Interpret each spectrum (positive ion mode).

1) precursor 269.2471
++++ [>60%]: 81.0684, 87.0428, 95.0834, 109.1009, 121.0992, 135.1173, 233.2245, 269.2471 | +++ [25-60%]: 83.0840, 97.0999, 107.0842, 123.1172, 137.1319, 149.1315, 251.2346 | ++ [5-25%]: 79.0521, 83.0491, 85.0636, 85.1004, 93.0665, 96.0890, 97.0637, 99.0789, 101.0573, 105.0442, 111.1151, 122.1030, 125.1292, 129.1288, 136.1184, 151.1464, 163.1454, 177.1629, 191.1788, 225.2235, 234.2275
Composition C17H33O2+; not identified further. This scan alone may not settle the call. RT = 279 s

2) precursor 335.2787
++++ [>60%]: 89.0590 | +++ [25-60%]: 133.0855, 195.1216 [C8H19O5+] | ++ [5-25%]: 83.0839, 85.1004 [C6H13+], 90.0619, 107.0680, 141.1605, 151.0958 [C6H15O4+], 177.1086, 227.2032, 335.2785 [C18H39O5+ (precursor)] | + [<5%]: 81.0653, 86.1041, 88.0489, 186.1989, 196.1232, 299.1992
Ion C18H39O5+, likely [M+H]+ of C18H38O5; structure open. This scan alone may not settle the call. (p = 0.82). RT = 281 s.
Chance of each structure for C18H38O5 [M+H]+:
- 0.32 2-[2-[2-(2-decoxyethoxy)ethoxy]ethoxy]ethanol, CCCCCCCCCCOCCOCCOCCOCCO
- 0.05 2-[2-[2-[2-(3-methylnonoxy)ethoxy]ethoxy]ethoxy]ethanol, CCCCCCC(C)CCOCCOCCOCCOCCO
- 0.04 2-[2-[2-[2-(4-methylnonoxy)ethoxy]ethoxy]ethoxy]ethanol, CCCCCC(C)CCCOCCOCCOCCOCCO
- 0.04 2-[2-[2-[2-(6-methylnonoxy)ethoxy]ethoxy]ethoxy]ethanol, CCCC(C)CCCCCOCCOCCOCCOCCO
- 0.03 2-[2-[2-[2-(7-methylnonoxy)ethoxy]ethoxy]ethoxy]ethanol, CCC(C)CCCCCCOCCOCCOCCOCCO
- 0.52 other

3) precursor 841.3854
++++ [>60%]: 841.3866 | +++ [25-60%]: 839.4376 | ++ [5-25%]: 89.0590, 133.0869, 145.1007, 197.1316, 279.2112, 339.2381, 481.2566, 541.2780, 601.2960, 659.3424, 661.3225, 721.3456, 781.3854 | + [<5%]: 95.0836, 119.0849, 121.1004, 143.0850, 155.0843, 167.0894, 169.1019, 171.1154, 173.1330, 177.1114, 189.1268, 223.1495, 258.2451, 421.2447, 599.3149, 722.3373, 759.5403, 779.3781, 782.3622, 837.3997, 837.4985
By mass alone: 171.1154 C13H15+, 155.0843 C12H11+, 145.1007 C11H13+, 143.0850 C11H11+, 121.1004 C9H13+, 119.0849 C9H11+, 89.0590 C4H9O2+. RT = 286 s

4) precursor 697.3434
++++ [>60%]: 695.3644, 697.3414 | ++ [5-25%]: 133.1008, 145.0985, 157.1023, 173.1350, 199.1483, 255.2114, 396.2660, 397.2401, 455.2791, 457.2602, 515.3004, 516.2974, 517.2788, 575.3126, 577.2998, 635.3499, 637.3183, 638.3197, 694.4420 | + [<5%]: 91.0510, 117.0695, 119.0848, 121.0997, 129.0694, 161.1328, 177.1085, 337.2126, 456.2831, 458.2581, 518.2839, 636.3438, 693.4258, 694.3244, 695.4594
Losses from the precursor: C2H4O2 to 637.3183, C6H12O6 to 517.2788. By mass alone: 133.1008 C10H13+, 129.0694 C10H9+, 121.0997 C9H13+, 117.0695 C9H9+. RT = 288 s

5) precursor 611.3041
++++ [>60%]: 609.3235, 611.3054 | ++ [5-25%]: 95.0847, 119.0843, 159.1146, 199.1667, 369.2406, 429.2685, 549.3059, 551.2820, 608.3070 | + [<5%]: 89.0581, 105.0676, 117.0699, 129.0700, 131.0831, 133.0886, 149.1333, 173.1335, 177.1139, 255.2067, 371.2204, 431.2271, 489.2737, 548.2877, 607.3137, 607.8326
By mass alone: 119.0843 C9H11+, 95.0847 C7H11+. RT = 288 s

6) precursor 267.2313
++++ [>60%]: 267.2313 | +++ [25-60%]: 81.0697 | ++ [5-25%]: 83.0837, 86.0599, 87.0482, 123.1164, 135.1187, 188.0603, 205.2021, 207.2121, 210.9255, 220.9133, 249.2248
Best ion formula, uncertain: C17H31O2+. RT = 289 s

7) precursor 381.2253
++++ [>60%]: 381.2244 [C19H34NaO6+ (precursor)] | ++ [5-25%]: 81.0687 [C6H9+], 95.0845 [C7H11+], 109.1003 [C8H13+], 301.2525, 321.2038 [C19H29O4+] | + [<5%]: 82.0385, 91.0542 [C7H7+], 101.0572, 104.0102, 121.0999 [C9H13+], 121.9688, 123.1147, 137.1285, 145.1007 [C11H13+], 149.0253, 150.0249, 160.1196, 185.0191, 187.1468 [C14H19+], 191.0377, 243.0255, 261.1778, 283.2459, 302.2542, 308.1597, 319.2283, 320.2379, 322.2028, 323.2096, 326.0343, 359.2268, 360.2448, 379.2087, 379.2468, 379.2881
Ion C19H34NaO6+, likely [M+Na]+ of C19H34O6; structure open. This scan alone may not settle the call. (p = 0.93). RT = 290 s

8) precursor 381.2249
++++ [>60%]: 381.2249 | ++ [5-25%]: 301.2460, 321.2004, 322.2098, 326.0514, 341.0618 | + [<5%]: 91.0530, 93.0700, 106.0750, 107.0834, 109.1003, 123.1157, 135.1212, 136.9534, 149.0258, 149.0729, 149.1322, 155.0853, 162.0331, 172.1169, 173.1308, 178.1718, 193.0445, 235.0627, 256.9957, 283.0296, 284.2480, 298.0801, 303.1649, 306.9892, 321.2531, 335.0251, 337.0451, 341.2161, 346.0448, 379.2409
Best ion formula, uncertain: C19H34NaO6+. RT = 291 s

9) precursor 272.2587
++++ [>60%]: 230.2476 [C14H32NO+], 272.2572 [C16H34NO2+ (precursor)] | ++ [5-25%]: 87.0431 [C4H7O2+], 212.2368 [C14H30N+], 231.2497, 254.2463 [C16H32NO+] | + [<5%]: 86.0592, 270.3152
Tentatively N-dodecyl-N-(2-hydroxyethyl)acetamide, CCCCCCCCCCCCN(CCO)C(C)=O or a related isomer (C16H33NO2, [M+H]+). Class: Carboxylic acids and derivatives. (p = 0.68). RT = 291 s.
Chance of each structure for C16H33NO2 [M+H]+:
- 0.68 N-dodecyl-N-(2-hydroxyethyl)acetamide, CCCCCCCCCCCCN(CCO)C(C)=O
- 0.32 other

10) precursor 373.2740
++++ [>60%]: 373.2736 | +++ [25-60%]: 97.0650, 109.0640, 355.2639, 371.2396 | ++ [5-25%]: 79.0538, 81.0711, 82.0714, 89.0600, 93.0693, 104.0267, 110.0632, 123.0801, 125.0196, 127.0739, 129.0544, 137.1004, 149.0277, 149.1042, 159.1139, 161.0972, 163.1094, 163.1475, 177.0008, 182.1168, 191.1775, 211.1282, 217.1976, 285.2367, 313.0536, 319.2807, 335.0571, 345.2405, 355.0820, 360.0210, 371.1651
Composition C24H37O3+; not identified further. RT = 292 s

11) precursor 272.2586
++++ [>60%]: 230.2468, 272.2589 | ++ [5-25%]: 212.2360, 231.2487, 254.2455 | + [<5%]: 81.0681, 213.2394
Losses from the precursor: C2H2O to 230.2468, C2H4O2 to 212.2360. Tentative formulas, best first: C16H34NO2+ 0.92. Top candidate: [M+H]+ of C16H33NO2. If C16H34NO2+: main product ions: 254.2455 C16H32NO+, 230.2468 C14H32NO+, 212.2360 C14H30N+. RT = 293 s

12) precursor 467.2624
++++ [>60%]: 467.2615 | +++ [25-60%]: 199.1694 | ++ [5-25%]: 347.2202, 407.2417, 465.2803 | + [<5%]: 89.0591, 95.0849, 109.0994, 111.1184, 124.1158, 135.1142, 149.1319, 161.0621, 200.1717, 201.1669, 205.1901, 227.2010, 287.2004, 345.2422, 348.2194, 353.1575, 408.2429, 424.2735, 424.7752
Best ion formula, uncertain: C23H40NaO8+. This scan alone may not settle the call. RT = 294 s

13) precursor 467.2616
++++ [>60%]: 467.2614 [C23H40NaO8+ (precursor)] | ++ [5-25%]: 199.1687 [C12H23O2+], 407.2400, 465.2817 | + [<5%]: 79.0531, 81.0696 [C6H9+], 93.0680, 95.0860, 109.0999 [C8H13+], 121.1003, 123.1168 [C9H15+], 135.1142, 155.0108, 177.1133, 200.1725, 229.2006, 287.1955, 345.2454, 347.2201 [C21H31O4+], 348.2253, 353.1516, 405.2623, 408.2429, 409.2515 [C21H38NaO6+], 424.2761, 446.3445, 447.3607, 448.3457, 464.2686, 465.3558
Best ion formula, uncertain: C23H40NaO8+. This scan alone may not settle the call. (p = 0.80). RT = 294 s

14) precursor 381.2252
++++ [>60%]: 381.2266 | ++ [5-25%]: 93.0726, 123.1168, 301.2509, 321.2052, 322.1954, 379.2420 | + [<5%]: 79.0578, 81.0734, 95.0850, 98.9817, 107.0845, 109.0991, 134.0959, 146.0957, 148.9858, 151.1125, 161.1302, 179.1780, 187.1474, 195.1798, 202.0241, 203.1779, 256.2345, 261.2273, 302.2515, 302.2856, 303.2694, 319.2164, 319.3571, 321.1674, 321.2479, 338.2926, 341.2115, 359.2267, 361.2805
By mass alone: 146.0957 C10H12N+, 134.0959 C9H12N+, 123.1168 C9H15+, 107.0845 C8H11+, 95.0850 C7H11+. RT = 296 s

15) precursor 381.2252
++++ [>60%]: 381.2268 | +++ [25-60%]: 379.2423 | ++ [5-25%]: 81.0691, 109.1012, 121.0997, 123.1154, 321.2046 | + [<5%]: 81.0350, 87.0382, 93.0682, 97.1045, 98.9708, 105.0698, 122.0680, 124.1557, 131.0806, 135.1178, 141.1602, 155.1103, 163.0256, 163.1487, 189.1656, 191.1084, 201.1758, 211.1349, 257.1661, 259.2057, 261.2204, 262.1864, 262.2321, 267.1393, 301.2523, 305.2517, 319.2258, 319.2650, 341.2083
By mass alone: 131.0806 C5H11N2O2+, 123.1154 C9H15+, 121.0997 C9H13+, 109.1012 C8H13+, 105.0698 C8H9+, 81.0691 C6H9+. RT = 296 s

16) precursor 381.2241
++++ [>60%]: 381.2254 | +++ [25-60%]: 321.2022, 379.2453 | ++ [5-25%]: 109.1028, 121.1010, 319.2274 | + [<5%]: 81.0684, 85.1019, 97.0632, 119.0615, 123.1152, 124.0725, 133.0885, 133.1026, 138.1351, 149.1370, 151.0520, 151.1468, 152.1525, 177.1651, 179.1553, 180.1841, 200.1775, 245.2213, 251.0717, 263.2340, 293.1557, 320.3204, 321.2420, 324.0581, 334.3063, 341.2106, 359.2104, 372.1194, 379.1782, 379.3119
Losses from the precursor: C2H4O2 to 321.2022. By mass alone: 123.1152 C9H15+, 121.1010 C9H13+. RT = 297 s

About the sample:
Organism: Homo sapiens
Acquired on: maXis
Sample metadata: method: maXis QTOF LC-MS
Dataset: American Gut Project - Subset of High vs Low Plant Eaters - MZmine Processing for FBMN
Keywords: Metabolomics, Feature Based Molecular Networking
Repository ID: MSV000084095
